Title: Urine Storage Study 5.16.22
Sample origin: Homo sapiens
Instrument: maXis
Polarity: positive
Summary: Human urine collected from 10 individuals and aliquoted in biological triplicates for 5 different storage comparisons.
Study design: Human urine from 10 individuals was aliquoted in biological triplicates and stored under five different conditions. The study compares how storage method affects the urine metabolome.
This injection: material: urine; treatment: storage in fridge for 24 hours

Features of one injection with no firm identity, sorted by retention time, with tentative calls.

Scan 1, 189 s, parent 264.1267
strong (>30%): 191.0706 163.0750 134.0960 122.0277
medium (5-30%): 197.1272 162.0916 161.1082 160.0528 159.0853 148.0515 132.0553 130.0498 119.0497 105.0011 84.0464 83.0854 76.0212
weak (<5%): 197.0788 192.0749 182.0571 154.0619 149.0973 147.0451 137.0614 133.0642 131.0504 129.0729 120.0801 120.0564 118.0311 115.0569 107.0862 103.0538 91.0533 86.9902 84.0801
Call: By mass alone: 134.0960 C9H12N+, 132.0553 C7H6N3+, 130.0498 C5H8NO3+, 83.0854 C6H11+.

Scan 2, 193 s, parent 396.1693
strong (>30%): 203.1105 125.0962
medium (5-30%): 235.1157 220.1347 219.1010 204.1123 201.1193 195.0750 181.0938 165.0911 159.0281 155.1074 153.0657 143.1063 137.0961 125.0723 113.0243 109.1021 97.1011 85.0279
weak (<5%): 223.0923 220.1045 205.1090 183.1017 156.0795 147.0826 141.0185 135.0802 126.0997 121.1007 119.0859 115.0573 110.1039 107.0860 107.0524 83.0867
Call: Ion formula probably C16H30NO8S+. Confidence 0.78.
Peak assignments: 85.0279 C4H5O2+ | 97.1011 C7H13+ | 109.1021 C8H13+ | 113.0243 C5H5O3+ | 115.0573 C6H11S+ | 125.0962 C8H13O+ | 137.0961 C9H13O+ | 141.0185 C6H5O4+ | 143.1063 C8H15O2+ | 155.1074 C9H15O2+ | 159.0281 C6H7O5+ | 165.0911 C10H13O2+ | 183.1017 C10H15O3+ | 203.1105 C10H19O2S+ | 219.1010 C13H15O3+ | 235.1157 C14H19OS+

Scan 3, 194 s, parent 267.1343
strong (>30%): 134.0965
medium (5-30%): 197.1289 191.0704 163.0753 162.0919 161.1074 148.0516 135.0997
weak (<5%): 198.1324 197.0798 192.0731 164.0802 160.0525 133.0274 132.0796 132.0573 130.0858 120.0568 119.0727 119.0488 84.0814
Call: Ion formula probably C13H19N2O4+. The call may need more than this one scan. Confidence 0.73.
Structure candidates for C13H18N2O4 [M+H]+, most likely first: COC(=O)c1cc(NC(CC(C)C)C(=O)O)ccn1 0.12 | COC(=O)c1ccc(NC(CC(C)C)C(=O)O)cn1 (in silico) 0.11 | something else 0.77
Peak assignments: 134.0965 C9H12N+ | 161.1074 C10H13N2+ | 162.0919 C10H12NO+ | 163.0753 C10H11O2+ | 191.0704 C11H11O3+ loss of C2H8N2O | 197.1289 C10H17N2O2+ loss of C3H2O2

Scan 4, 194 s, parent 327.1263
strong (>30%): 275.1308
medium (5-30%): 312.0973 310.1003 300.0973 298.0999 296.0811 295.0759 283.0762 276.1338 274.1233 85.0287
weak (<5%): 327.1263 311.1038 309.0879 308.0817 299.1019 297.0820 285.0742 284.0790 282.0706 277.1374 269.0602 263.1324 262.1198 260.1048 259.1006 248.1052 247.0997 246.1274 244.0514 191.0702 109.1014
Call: Likely formula C19H19ClN2O ([M+H]+, ion C19H20ClN2O+).

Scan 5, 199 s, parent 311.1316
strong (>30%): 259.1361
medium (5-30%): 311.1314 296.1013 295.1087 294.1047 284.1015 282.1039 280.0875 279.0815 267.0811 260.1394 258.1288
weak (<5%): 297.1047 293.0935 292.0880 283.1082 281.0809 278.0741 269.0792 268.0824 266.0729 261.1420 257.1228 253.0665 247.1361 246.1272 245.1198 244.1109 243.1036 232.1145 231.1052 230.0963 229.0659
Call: Likely Desloratadine, Clc1ccc2c(c1)CCc1cccnc1C2=C1CCNCC1 (C19H19ClN2, [M+H]+). Class: Benzazepines. Confidence 0.83.
Structure candidates for C19H19ClN2 [M+H]+, most likely first: Desloratadine, Clc1ccc2c(c1)CCc1cccnc1C2=C1CCNCC1 0.83 | Clc1ccc2c(c1)CCc1ccncc1C2=C1CCNCC1 0.04 | something else 0.13
Peak assignments: 259.1361 C19H17N+• | 279.0815 C18H14ClN+• | 282.1039 C18H17ClN+ loss of CH3N | 294.1047 C19H17ClN+ loss of NH3 | 311.1314 C19H20ClN2+ (precursor)

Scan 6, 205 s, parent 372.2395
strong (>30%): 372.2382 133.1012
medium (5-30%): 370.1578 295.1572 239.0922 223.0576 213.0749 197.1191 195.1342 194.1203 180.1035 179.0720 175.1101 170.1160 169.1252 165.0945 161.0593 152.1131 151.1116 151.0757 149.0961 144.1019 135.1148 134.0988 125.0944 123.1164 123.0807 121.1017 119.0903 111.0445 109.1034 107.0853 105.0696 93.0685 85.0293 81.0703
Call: Likely formula C19H33NO6 ([M+H]+, ion C19H34NO6+). Confidence 0.71.
Peak assignments: 81.0703 C6H9+ | 85.0293 C4H5O2+ | 105.0696 C8H9+ | 107.0853 C8H11+ | 111.0445 C6H7O2+ | 121.1017 C9H13+ | 123.0807 C8H11O+ | 123.1164 C9H15+ | 133.1012 C10H13+ | 144.1019 C7H14NO2+ | 149.0961 C10H13O+ | 151.0757 C9H11O2+ | 151.1116 C10H15O+ | 161.0593 C10H9O2+ | 197.1191 C14H15N+• | 372.2382 C19H34NO6+ (precursor)

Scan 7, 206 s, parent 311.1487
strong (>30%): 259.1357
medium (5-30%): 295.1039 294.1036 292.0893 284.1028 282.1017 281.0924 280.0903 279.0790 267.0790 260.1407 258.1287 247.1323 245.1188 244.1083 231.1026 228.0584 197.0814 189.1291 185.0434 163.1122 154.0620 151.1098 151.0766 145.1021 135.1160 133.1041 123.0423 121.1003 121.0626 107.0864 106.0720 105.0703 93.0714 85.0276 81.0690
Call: Ion formula C16H23O6+; adduct and structure open. A better scan would help confirm this. Much of the strong signal is not assigned to this ion.

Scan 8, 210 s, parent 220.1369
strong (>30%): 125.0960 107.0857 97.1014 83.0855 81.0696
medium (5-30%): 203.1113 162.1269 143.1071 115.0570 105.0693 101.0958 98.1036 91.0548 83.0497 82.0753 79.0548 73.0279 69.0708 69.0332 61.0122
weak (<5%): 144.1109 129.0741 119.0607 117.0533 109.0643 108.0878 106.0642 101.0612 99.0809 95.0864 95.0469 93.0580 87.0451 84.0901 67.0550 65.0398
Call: Ion formula probably C10H22NO2S+. The call may need more than this one scan. Confidence 0.80.
Peak assignments: 67.0550 C5H7+ | 69.0332 C4H5O+ | 69.0708 C5H9+ | 73.0279 C3H5O2+ | 79.0548 C6H7+ | 81.0696 C6H9+ | 83.0497 C5H7O+ | 83.0855 C6H11+ | 91.0548 C7H7+ | 97.1014 C7H13+ | 101.0958 C6H13O+ | 105.0693 C8H9+ | 107.0857 C8H11+ | 115.0570 C6H11S+ | 125.0960 C8H13O+ loss of C2H9NOS | 143.1071 C8H15O2+ loss of C2H7NS

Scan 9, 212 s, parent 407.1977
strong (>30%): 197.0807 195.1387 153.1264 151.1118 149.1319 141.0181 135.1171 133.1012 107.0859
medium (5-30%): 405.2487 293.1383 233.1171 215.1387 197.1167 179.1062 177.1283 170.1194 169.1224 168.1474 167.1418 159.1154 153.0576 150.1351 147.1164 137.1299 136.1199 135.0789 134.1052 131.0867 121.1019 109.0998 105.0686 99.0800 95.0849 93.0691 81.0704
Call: By mass alone: 169.1224 C10H17O2+, 151.1118 C10H15O+, 147.1164 C11H15+, 135.1171 C10H15+, 133.1012 C10H13+, 121.1019 C9H13+, 107.0859 C8H11+, 81.0704 C6H9+.

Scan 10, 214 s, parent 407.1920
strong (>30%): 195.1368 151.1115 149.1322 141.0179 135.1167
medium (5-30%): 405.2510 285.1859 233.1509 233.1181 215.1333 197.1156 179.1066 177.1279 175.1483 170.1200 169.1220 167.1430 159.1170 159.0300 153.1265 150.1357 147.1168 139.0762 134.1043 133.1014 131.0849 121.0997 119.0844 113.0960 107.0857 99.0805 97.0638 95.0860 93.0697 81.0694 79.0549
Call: Likely formula C18H30O10 ([M+H]+, ion C18H31O10+). Confidence 0.90.
Peak assignments: 79.0549 C6H7+ | 81.0694 C6H9+ | 93.0697 C7H9+ | 95.0860 C7H11+ | 99.0805 C6H11O+ | 107.0857 C8H11+ | 113.0960 C7H13O+ | 131.0849 C10H11+ | 133.1014 C10H13+ | 135.1167 C10H15+ | 139.0762 C8H11O2+ | 141.0179 C6H5O4+ | 147.1168 C11H15+ | 149.1322 C11H17+ | 151.1115 C10H15O+ | 159.1170 C12H15+ | 167.1430 C11H19O+ | 169.1220 C10H17O2+ | 175.1483 C13H19+ | 177.1279 C12H17O+ | 179.1066 C11H15O2+

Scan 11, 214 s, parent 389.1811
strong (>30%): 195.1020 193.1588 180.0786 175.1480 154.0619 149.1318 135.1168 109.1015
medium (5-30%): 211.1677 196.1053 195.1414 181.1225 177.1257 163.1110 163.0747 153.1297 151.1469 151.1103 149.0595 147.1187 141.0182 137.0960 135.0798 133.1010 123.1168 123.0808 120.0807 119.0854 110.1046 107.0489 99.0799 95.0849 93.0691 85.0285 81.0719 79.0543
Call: By mass alone: 137.0960 C9H13O+, 135.1168 C10H15+, 133.1010 C10H13+, 123.1168 C9H15+, 123.0808 C8H11O+, 120.0807 C8H10N+, 119.0854 C9H11+, 109.1015 C8H13+, 107.0489 C7H7O+, 85.0285 C4H5O2+, 79.0543 C6H7+.

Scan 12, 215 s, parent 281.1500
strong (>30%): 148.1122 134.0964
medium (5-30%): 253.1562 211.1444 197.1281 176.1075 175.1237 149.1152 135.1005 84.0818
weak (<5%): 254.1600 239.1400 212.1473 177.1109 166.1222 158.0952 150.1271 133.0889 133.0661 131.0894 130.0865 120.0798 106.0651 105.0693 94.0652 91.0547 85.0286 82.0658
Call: Likely formula C14H20N2O4 ([M+H]+, ion C14H21N2O4+). Confidence 0.83.
Structure candidates for C14H20N2O4 [M+H]+, most likely first: CC(=O)NC(CCCCn1c(C)ccc1C=O)C(=O)O (in silico) 0.17 | something else 0.83
Peak assignments: 84.0818 C5H10N+ | 130.0865 C6H12NO2+ | 134.0964 C9H12N+ | 148.1122 C10H14N+ | 175.1237 C11H15N2+ | 176.1075 C11H14NO+ | 197.1281 C10H17N2O2+ loss of C4H4O2 | 211.1444 C11H19N2O2+ loss of C3H2O2 | 239.1400 C12H19N2O3+ loss of C2H2O

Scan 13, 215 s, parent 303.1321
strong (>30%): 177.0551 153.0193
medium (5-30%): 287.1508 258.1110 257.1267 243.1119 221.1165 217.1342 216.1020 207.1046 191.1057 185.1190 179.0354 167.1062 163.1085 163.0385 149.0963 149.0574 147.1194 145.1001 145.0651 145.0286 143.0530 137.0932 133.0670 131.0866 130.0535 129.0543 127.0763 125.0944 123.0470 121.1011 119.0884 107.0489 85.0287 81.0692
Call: Likely formula C14H20N2O4 ([M+Na]+, ion C14H20N2NaO4+). Another ion of the same compound would help confirm this. Confidence 0.77.
Peak assignments: 81.0692 C6H9+ | 85.0287 C4H5O2+ | 107.0489 C7H7O+ | 121.1011 C9H13+ | 125.0944 C6H14NaO+ | 127.0763 C7H11O2+ | 129.0543 C6H9O3+ | 131.0866 C10H11+ | 145.0286 C9H5O2+ | 145.0651 C10H9O+ | 149.0574 C7H10NaO2+ | 149.0963 C10H13O+ | 153.0193 C7H5O4+ | 163.0385 C9H7O3+ | 163.1085 C6H15N2O3+ | 167.1062 C10H15O2+ | 177.0551 C10H9O3+ | 216.1020 C13H14NO2+ loss of CH6NNaO2 | 217.1342 C13H17N2O+ loss of CH3NaO3 | 221.1165 C13H17O3+ loss of CH3N2NaO | 257.1267 C13H18N2NaO2+ loss of CH2O2 | 258.1110 C13H17NNaO3+ loss of CH3NO

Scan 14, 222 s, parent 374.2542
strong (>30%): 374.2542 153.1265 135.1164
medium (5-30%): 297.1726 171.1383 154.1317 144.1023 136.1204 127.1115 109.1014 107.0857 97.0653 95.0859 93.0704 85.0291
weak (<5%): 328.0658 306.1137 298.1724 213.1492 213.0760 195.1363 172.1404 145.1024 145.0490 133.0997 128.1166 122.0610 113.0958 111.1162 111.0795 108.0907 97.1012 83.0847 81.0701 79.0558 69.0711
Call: Likely formula C19H35NO6 ([M+H]+, ion C19H36NO6+). Confidence 0.80.
Structure candidates for C19H35NO6 [M+H]+, most likely first: CCCCCC(O)C1CCC(CC(=O)OC(CC(=O)[O-])C[N+](C)(C)C)O1 (in silico) 0.12 | something else 0.88
Peak assignments: 81.0701 C6H9+ | 83.0847 C6H11+ | 85.0291 C4H5O2+ | 93.0704 C7H9+ | 95.0859 C7H11+ | 97.0653 C6H9O+ | 97.1012 C7H13+ | 107.0857 C8H11+ | 109.1014 C8H13+ | 111.1162 C8H15+ | 113.0958 C7H13O+ | 122.0610 C7H8NO+ | 127.1115 C8H15O+ | 135.1164 C10H15+ | 144.1023 C7H14NO2+ | 145.0490 C6H9O4+ | 171.1383 C10H19O2+ | 374.2542 C19H36NO6+ (precursor)

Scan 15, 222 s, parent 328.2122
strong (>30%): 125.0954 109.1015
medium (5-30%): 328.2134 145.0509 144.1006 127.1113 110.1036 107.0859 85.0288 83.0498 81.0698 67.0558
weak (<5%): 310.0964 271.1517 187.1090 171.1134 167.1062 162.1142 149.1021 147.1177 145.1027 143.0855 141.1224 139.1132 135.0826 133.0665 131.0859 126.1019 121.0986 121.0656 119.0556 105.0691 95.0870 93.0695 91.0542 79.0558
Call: Ion formula probably C17H30NO5+. Confidence 0.51.
Peak assignments: 81.0698 C6H9+ | 83.0498 C5H7O+ | 85.0288 C4H5O2+ | 105.0691 C8H9+ | 107.0859 C8H11+ | 109.1015 C8H13+ | 125.0954 C8H13O+ | 127.1113 C8H15O+ | 147.1177 C11H15+ | 167.1062 C10H15O2+ | 328.2134 C17H30NO5+ (precursor)
